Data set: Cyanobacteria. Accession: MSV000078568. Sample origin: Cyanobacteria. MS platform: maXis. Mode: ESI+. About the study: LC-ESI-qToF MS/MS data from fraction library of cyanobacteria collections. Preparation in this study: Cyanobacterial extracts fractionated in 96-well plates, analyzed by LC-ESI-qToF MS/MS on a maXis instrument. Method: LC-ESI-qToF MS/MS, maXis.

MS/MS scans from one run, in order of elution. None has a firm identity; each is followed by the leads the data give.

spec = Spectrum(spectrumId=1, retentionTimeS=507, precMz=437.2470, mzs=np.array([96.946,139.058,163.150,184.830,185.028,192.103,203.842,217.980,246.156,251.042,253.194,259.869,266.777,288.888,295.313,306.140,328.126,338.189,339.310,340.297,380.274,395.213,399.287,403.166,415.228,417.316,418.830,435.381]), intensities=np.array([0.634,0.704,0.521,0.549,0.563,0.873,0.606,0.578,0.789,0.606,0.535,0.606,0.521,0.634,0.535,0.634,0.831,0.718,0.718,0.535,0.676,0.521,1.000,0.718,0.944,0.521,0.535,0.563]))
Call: Ion formula probably C23H39ClNaO4+. This ion alone may not settle the call.

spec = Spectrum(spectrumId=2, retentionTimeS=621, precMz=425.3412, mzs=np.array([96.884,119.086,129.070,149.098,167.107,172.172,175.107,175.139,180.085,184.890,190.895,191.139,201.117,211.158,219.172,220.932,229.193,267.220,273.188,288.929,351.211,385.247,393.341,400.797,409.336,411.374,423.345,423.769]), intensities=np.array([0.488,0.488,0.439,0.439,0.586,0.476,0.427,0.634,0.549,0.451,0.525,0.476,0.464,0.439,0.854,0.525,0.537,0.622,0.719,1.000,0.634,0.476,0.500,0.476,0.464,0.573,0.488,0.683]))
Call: Ion formula probably C29H45O2+.

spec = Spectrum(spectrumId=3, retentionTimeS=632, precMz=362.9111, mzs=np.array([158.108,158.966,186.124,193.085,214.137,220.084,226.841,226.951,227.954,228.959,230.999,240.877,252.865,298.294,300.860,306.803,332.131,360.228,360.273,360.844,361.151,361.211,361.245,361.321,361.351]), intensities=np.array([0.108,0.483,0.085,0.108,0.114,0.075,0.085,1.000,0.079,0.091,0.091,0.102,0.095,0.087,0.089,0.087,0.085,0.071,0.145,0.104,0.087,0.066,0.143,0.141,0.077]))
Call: Likely inorganic or metal-containing ion. This scan alone may not settle the call. Confidence 0.74.

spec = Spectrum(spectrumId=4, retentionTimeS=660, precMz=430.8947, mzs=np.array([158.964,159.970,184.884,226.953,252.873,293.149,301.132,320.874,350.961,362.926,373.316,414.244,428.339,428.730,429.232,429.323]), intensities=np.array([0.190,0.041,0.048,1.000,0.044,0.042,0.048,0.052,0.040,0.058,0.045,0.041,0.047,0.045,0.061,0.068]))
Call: Likely inorganic or metal-containing ion. This scan alone may not settle the call. Confidence 0.63.

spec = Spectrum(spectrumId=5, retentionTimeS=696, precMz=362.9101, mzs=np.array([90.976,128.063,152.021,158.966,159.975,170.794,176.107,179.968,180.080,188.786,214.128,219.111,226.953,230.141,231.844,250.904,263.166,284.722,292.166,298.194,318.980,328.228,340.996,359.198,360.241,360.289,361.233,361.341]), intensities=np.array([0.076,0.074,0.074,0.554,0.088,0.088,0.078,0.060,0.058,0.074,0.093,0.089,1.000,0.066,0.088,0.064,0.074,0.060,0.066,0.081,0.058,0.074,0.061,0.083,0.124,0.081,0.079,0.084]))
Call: Likely inorganic or metal-containing ion. This scan alone may not settle the call. Confidence 0.69.

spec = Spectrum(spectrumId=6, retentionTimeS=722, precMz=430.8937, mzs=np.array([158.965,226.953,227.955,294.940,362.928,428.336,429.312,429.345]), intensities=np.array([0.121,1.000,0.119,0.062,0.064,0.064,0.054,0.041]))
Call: Likely inorganic or metal-containing ion. This scan alone may not settle the call. Confidence 0.58.

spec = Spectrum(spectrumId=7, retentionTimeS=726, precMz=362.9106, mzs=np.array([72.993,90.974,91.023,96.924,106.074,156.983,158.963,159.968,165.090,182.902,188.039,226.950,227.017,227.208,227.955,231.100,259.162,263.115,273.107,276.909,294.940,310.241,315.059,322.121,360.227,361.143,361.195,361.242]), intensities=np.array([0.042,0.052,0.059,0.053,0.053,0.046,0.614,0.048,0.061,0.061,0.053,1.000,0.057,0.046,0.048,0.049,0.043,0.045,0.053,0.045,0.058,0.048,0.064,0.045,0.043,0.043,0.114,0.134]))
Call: Likely inorganic or metal-containing ion. Confidence 0.80.
